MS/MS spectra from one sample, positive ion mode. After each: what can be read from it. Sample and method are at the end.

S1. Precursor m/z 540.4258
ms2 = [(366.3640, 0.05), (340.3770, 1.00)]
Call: Composition C31H58NO6+; not identified further. This scan alone may not settle the call. Eluted at 18.3 min.

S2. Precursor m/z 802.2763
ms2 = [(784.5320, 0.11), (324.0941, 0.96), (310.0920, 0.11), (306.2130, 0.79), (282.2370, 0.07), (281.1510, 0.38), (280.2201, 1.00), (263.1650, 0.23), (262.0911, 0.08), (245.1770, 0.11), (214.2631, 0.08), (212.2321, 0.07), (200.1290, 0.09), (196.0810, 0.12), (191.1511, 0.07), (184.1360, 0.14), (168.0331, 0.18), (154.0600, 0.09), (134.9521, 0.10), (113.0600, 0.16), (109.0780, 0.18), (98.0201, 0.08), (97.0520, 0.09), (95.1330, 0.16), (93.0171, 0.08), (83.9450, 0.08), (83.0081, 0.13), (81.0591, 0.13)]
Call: Tentative composition C35H48NO20+. This scan alone may not settle the call. Eluted at 18.3 min.

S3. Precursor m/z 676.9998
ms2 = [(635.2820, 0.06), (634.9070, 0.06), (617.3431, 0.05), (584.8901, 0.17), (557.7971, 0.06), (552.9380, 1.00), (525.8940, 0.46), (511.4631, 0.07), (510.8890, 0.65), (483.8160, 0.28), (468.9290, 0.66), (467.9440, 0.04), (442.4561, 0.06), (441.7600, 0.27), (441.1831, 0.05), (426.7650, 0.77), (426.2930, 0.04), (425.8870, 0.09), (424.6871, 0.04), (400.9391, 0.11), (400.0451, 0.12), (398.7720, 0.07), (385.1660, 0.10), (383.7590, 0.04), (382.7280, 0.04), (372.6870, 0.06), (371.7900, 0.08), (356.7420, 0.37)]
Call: Likely inorganic or metal-containing ion. Eluted at 18.3 min.

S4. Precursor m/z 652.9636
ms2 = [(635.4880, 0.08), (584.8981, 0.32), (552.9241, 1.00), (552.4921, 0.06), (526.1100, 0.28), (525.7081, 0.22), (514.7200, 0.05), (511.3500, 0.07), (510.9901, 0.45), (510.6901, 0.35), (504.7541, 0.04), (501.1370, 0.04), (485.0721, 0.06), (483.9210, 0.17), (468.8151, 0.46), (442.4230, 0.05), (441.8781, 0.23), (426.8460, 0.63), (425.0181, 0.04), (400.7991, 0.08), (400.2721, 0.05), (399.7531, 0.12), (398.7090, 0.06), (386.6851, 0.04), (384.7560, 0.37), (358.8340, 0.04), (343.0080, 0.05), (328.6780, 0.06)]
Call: Likely inorganic or metal-containing ion. Eluted at 18.3 min.

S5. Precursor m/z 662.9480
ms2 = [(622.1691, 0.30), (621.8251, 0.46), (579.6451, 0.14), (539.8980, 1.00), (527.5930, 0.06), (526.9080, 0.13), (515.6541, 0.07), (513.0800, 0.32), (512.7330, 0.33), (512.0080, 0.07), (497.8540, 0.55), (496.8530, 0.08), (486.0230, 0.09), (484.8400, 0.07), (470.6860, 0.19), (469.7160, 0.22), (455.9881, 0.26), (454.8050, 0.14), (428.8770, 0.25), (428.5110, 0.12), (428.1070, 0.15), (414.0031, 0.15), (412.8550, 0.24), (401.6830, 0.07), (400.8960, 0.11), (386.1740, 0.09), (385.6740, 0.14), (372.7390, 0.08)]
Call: Likely inorganic or metal-containing ion. Eluted at 18.3 min.

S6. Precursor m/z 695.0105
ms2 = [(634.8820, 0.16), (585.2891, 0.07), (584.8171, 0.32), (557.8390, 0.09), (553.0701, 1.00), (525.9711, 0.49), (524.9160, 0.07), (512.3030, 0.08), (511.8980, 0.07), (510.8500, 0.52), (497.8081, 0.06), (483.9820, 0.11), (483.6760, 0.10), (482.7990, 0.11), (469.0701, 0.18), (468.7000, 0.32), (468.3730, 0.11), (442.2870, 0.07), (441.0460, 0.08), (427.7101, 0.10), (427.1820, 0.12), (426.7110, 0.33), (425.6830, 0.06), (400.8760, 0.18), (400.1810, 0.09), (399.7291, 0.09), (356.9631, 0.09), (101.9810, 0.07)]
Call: Likely inorganic or metal-containing ion. Eluted at 18.3 min.

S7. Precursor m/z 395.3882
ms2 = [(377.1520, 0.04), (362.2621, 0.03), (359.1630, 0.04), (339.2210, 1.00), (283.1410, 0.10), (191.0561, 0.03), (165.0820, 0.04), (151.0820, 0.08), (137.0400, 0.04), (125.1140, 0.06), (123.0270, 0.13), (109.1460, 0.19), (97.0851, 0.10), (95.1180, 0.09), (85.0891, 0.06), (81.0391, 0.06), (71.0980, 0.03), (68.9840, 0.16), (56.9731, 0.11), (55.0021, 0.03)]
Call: Composition C26H51O2+; not identified further. This scan alone may not settle the call. Much of the strong signal is not assigned to this ion. Eluted at 18.3 min.

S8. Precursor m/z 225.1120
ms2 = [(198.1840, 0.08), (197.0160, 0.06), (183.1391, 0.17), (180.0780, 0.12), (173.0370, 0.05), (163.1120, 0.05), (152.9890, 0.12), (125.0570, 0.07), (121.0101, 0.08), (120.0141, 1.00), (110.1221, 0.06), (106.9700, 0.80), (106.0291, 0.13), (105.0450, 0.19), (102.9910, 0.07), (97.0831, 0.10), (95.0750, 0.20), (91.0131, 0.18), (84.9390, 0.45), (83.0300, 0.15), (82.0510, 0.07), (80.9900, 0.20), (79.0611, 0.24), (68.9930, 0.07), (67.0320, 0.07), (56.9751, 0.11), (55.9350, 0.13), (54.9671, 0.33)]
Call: Composition C12H17O4+; not identified further. This scan alone may not settle the call. Much of the strong signal is not assigned to this ion. Eluted at 18.3 min.

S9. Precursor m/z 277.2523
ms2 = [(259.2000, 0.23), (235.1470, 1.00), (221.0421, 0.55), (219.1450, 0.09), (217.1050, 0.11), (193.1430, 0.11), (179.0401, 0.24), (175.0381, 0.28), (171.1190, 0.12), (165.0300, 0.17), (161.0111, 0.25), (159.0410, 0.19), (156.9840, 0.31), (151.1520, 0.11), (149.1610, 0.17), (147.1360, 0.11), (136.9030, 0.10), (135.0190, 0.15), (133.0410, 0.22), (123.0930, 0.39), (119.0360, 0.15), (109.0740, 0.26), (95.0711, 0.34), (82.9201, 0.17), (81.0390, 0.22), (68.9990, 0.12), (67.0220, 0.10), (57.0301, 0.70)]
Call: Composition C19H33O+; not identified further. This scan alone may not settle the call. Much of the strong signal is not assigned to this ion. Eluted at 18.3 min.

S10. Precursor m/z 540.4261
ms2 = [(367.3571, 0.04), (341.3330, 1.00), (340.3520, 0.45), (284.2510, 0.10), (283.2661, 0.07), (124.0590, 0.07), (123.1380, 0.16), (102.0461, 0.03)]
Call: Composition C31H58NO6+; not identified further. This scan alone may not settle the call. Much of the strong signal is not assigned to this ion. Eluted at 18.3 min.

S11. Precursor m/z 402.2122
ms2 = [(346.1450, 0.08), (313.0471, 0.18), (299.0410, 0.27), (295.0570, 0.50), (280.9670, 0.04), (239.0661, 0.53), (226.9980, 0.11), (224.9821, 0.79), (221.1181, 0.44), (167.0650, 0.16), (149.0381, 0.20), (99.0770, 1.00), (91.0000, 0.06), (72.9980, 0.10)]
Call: Likely siloxane background ion. This scan alone may not settle the call. Eluted at 18.3 min.

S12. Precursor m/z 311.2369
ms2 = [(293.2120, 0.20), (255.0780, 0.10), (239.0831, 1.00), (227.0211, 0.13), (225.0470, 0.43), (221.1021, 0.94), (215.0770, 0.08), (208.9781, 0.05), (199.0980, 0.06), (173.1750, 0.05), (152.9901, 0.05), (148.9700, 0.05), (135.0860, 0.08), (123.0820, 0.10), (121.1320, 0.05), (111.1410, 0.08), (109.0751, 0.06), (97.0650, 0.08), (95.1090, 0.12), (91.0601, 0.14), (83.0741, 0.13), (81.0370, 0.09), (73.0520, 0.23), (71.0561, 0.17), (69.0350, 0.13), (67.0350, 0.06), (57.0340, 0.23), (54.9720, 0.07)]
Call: No annotation. Eluted at 18.3 min.

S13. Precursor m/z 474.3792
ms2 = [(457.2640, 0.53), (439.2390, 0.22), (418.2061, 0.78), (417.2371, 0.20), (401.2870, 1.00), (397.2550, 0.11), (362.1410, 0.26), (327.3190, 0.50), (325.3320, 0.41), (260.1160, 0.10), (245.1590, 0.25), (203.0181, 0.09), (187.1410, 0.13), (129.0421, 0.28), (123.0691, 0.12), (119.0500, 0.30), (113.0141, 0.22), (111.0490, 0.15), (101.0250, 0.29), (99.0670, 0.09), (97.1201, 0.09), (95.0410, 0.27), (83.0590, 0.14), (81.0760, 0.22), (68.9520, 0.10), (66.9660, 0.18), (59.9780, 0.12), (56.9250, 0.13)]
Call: No confident match or formula. Eluted at 18.3 min.

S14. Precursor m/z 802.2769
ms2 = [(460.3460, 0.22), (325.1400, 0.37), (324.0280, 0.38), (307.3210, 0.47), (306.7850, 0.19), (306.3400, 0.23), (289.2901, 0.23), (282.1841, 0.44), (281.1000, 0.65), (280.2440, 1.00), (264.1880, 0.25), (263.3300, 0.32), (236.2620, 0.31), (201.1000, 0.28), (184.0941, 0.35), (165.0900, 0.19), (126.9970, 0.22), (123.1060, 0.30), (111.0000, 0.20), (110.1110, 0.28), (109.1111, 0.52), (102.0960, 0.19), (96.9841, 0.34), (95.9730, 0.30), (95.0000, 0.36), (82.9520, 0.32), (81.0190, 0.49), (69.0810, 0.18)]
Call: Tentative composition C35H48NO20+. This scan alone may not settle the call. Much of the strong signal is not assigned to this ion. Eluted at 18.3 min.

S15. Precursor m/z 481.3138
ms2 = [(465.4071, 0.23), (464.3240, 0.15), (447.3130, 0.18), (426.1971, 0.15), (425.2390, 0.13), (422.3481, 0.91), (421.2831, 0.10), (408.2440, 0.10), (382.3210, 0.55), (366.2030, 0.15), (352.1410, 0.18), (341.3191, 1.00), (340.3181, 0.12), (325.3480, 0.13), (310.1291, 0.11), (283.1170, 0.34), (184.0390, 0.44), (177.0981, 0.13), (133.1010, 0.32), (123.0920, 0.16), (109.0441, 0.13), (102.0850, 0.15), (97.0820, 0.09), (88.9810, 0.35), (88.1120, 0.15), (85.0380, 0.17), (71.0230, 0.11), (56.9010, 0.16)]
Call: Unassigned. Eluted at 18.3 min.

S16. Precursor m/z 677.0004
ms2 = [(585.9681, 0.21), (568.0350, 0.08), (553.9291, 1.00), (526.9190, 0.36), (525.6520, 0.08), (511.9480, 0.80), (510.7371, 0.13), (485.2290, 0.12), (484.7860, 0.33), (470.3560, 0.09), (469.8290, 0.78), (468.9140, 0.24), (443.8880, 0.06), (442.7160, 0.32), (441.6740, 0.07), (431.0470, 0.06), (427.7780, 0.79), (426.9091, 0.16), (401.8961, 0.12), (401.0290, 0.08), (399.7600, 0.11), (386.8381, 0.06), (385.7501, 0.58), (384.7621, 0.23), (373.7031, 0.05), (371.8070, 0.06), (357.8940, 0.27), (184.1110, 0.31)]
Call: Likely inorganic or metal-containing ion. Eluted at 18.3 min.

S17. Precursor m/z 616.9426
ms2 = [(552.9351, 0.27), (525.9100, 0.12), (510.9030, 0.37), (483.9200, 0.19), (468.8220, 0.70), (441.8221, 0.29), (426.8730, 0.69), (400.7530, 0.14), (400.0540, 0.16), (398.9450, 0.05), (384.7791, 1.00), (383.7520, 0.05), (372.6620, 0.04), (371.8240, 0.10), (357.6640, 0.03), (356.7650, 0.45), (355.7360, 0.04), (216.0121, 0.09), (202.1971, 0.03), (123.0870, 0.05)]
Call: Likely inorganic or metal-containing ion. Eluted at 18.3 min.

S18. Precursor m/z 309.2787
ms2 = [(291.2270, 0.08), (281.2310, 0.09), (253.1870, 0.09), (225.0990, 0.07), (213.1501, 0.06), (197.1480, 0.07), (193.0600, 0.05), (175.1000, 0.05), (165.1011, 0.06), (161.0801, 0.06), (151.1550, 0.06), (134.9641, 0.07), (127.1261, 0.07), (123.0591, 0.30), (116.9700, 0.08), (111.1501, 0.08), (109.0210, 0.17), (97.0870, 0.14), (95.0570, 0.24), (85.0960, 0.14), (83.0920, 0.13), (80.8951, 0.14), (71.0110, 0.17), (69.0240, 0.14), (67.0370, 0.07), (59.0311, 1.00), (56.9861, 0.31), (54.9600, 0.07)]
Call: Tentative composition C20H37O2+. Eluted at 18.3 min.

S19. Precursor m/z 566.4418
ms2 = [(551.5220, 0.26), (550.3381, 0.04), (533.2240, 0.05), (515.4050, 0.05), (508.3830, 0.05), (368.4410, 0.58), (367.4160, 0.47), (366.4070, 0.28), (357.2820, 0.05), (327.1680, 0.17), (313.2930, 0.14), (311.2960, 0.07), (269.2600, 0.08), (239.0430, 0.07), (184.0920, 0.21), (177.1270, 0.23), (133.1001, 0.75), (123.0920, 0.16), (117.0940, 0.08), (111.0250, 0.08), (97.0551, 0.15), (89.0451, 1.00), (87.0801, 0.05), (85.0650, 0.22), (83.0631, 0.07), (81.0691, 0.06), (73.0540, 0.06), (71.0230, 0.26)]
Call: Tentative composition C33H60NO6+. Eluted at 18.3 min.

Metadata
Organism or sample type: Homo sapiens
Acquired on: Orbitrap Eclipse
Run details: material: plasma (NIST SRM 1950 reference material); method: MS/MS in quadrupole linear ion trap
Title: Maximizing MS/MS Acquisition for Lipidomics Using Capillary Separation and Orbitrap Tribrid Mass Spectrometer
